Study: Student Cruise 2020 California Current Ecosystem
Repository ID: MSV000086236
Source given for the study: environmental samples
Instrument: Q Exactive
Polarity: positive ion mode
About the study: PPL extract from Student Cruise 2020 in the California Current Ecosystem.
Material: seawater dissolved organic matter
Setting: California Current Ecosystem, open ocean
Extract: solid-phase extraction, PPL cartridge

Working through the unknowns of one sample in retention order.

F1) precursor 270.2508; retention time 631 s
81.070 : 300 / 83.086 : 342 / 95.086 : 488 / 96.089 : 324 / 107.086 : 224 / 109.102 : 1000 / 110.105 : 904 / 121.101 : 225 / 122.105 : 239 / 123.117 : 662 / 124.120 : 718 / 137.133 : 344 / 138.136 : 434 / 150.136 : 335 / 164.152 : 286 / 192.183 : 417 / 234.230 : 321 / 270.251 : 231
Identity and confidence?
Tentative composition C17H33O2+. What was isolated is the M+1 isotope of that ion.

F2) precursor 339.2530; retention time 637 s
81.070 : 157 C6H9+ / 83.086 : 310 C6H11+ / 95.086 : 374 C7H11+ / 97.102 : 461 C7H13+ / 107.086 : 240 C8H11+ / 109.065 : 264 C7H9O+ / 109.101 : 458 C8H13+ / 111.044 : 222 C6H7O2+ / 111.117 : 326 C8H15+ / 121.101 : 272 / 123.117 : 244 / 125.096 : 232 / 135.117 : 159 / 151.112 : 792 C10H15O+ / 261.221 : 267 / 279.232 : 985 / 289.216 : 161 / 307.226 : 1000
Which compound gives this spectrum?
Ion formula C20H35O4+; adduct and structure open. Confidence 1.00.

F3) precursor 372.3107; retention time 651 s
81.070 : 198 C6H9+ / 95.086 : 671 C7H11+ / 107.086 : 185 C8H11+ / 109.102 : 340 C8H13+ / 111.081 : 260 C7H11O+ / 121.101 : 308 / 123.117 : 302 / 135.117 : 355 / 137.096 : 177 / 137.132 : 158 C10H17+ / 149.132 : 165 C11H17+ / 155.107 : 150 C9H15O2+ / 163.148 : 183 C12H19+ / 177.164 : 398 C13H21+ / 179.143 : 152 C12H19O+ / 287.237 : 298 / 305.247 : 1000 / 341.269 : 281
Identity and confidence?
Likely formula C21H38O4 ([M+NH4]+, ion C21H42NO4+). Confidence 0.96.

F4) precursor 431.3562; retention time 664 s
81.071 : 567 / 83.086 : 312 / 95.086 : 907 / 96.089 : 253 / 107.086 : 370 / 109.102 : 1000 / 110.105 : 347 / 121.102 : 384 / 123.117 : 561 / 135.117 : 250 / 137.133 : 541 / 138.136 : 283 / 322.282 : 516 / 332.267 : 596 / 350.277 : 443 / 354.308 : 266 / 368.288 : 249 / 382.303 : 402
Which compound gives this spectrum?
Likely formula C24H44O5 ([M+NH4]+, ion C24H48NO5+). What was isolated is the M+1 isotope of that ion. Confidence 0.92.

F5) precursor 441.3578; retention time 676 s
81.071 : 487 C6H9+ / 83.086 : 359 C6H11+ / 95.086 : 862 C7H11+ / 97.102 : 303 C7H13+ / 107.086 : 328 C8H11+ / 109.102 : 1000 C8H13+ / 111.081 : 192 C7H11O+ / 111.117 : 172 C8H15+ / 121.102 : 353 / 123.117 : 682 / 125.096 : 163 / 135.117 : 294 / 137.133 : 338 C10H17+ / 147.117 : 191 C11H15+ / 149.132 : 322 C11H17+ / 151.148 : 224 C11H19+ / 163.148 : 177 C12H19+ / 373.310 : 188 C25H41O2+ (loss of CH8O3)
What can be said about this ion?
Likely formula C26H48O5 ([M+H]+, ion C26H49O5+). Confidence 0.78.

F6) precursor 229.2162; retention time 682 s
81.070 : 105 C6H9+ / 83.086 : 122 C6H11+ / 95.086 : 229 C7H11+ / 97.101 : 97 C7H13+ / 103.076 : 307 C5H11O2+ / 106.040 : 225 / 107.086 : 80 C8H11+ / 109.102 : 146 C8H13+ / 117.091 : 244 C6H13O2+ / 121.101 : 129 / 131.107 : 99 C7H15O2+ (loss of C7H14) / 147.067 : 514 / 151.148 : 164 C11H19+ (loss of C3H10O2) / 161.132 : 78 / 187.098 : 98 / 188.092 : 116 / 188.107 : 273 / 229.216 : 1000 C14H29O2+ (precursor)
Identity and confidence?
Ion formula C14H29O2+; adduct and structure open. Confidence 0.94.
Chance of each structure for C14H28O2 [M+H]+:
- Methyl tridecanoate, CCCCCCCCCCCCC(=O)OC: 0.31
- Dodecyl acetate, CCCCCCCCCCCCOC(C)=O: 0.06
- none of these: 0.63

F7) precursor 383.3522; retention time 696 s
81.071 : 549 C6H9+ / 83.086 : 918 C6H11+ / 95.086 : 1000 C7H11+ / 97.102 : 919 C7H13+ / 107.086 : 371 C8H11+ / 109.102 : 920 C8H13+ / 111.081 : 285 C7H11O+ / 111.117 : 681 C8H15+ / 115.076 : 198 C6H11O2+ / 121.101 : 387 / 123.117 : 563 / 125.096 : 205 / 125.133 : 292 C9H17+ / 135.117 : 343 / 137.133 : 237 C10H17+ / 149.133 : 332 C11H17+ / 163.148 : 212 C12H19+ / 319.264 : 234
What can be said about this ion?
A weak lead: FA 24:1;O, C24H46O3, [M+H]+. Confidence 0.53.

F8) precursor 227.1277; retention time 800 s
81.071 : 304 C6H9+ / 93.070 : 281 C7H9+ / 95.086 : 781 C7H11+ / 107.086 : 613 C8H11+ / 109.065 : 400 C7H9O+ / 109.102 : 711 C8H13+ / 121.101 : 820 / 123.081 : 725 / 123.117 : 285 / 132.957 : 339 / 135.117 : 409 / 144.957 : 590 / 149.096 : 594 C10H13O+ (loss of C2H6O3) / 149.133 : 530 C11H17+ (loss of CH2O4) / 151.148 : 374 / 162.967 : 1000 / 169.086 : 311 C9H13O3+ (loss of C3H6O) / 191.180 : 410
Which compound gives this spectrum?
Ion formula C12H19O4+; adduct and structure open. This scan alone may not settle the call. Confidence 0.97.
